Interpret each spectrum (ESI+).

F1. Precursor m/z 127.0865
58.0656 5 C3H8N+ (loss of C3H3NO)
59.0608 68 C2H7N2+ (loss of C4H4O)
64.9549 3
68.0498 4 C4H6N+ (loss of C2H5NO)
69.0336 25 C4H5O+ (loss of C2H6N2)
71.0492 3
82.0653 3
83.0128 15
84.0096 16
84.0556 3
84.9595 28
85.0398 17 C3H5N2O+ (loss of C3H6)
85.0760 48 C4H9N2+ (loss of C2H2O)
86.0346 4
86.0601 11 C4H8NO+ (loss of C2H3N)
92.0179 4
99.0914 9 C5H11N2+ (loss of CO)
102.9702 3
104.9516 3
109.0761 9 C6H9N2+ (loss of H2O)
110.0597 5 C6H8NO+ (loss of NH3)
127.0866 100 C6H11N2O+ precursor
-> Tentatively 2,4-dimethyl-4,5-dihydro-1H-pyrimidin-6-one, CC1=NC(C)CC(=O)N1 (C6H10N2O, [M+H]+). Retention 475 s.
Possible structures for C6H10N2O [M+H]+ (probability): 2,4-dimethyl-4,5-dihydro-1H-pyrimidin-6-one, CC1=NC(C)CC(=O)N1: 0.63; 2-methyl-1,4,5,6-tetrahydro-1,3-diazepin-7-one, CC1=NCCCC(=O)N1: 0.04; not listed: 0.33

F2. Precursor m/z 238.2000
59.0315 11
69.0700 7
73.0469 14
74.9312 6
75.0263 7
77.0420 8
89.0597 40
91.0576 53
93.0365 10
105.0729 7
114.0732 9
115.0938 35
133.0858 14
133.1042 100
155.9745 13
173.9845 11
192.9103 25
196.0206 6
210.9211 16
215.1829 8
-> No formula scored well. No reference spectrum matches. Retention 474 s.

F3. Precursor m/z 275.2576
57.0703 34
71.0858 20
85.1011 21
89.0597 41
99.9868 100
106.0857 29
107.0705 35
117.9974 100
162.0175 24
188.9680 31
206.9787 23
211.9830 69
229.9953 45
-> The ion is C16H35O3+. A better scan would help confirm this. Retention 475 s.

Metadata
Source given for the study: food fermentation metagenome
MS platform: Q Exactive
Preparation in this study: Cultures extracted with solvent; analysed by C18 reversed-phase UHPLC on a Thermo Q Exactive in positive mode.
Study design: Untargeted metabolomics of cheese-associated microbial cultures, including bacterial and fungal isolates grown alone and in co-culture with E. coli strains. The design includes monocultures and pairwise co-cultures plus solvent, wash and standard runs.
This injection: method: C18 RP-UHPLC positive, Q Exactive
Project: cheese cultures - Jan 2018
Tags: cheese, bacteria, fungi, untargeted
